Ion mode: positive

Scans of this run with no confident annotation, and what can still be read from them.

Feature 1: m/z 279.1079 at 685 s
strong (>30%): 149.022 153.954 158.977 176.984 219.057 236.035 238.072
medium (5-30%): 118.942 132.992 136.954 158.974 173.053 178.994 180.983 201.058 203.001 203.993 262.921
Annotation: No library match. No formula scored well. Losses from the precursor: C6H6 to 201.058.

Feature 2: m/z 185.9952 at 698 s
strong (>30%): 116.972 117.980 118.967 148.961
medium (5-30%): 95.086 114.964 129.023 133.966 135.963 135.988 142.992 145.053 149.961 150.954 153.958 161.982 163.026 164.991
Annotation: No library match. No formula scored well.

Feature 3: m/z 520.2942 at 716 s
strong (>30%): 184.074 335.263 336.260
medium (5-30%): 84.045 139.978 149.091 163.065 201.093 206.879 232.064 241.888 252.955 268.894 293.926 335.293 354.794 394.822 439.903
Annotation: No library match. No formula scored well. Low-mass fragments fit 149.091 C5H13N2O3+.
